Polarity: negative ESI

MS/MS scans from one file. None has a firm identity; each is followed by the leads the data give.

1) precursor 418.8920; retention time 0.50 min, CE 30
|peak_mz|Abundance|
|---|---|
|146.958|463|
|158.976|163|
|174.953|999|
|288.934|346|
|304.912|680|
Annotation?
Reads as inorganic or metal-containing ion. Confidence 0.80.

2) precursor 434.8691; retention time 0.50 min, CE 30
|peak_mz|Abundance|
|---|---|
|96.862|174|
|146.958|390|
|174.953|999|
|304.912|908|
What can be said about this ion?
Reads as inorganic or metal-containing ion. Confidence 0.80.

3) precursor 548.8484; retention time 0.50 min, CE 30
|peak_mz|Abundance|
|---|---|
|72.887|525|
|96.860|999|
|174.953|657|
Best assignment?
Reads as inorganic or metal-containing ion. This scan alone may not settle the call. Confidence 0.78.

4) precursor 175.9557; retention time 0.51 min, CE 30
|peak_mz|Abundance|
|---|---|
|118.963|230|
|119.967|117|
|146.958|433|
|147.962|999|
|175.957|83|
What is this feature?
Reads as inorganic or metal-containing ion. Confidence 0.80.

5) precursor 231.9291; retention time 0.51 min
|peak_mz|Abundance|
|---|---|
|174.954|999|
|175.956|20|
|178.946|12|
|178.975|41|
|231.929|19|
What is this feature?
Reads as inorganic or metal-containing ion. This scan alone may not settle the call. Confidence 0.78.

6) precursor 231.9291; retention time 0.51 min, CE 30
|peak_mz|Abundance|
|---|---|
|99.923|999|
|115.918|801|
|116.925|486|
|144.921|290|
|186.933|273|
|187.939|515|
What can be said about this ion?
Reads as inorganic or metal-containing ion. Confidence 0.80.

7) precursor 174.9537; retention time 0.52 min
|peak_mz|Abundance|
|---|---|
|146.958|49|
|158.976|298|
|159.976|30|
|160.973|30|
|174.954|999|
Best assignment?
Reads as inorganic or metal-containing ion. Confidence 0.80.

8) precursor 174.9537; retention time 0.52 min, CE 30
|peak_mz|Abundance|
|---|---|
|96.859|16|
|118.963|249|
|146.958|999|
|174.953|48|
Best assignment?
Reads as inorganic or metal-containing ion. This scan alone may not settle the call. Confidence 0.78.
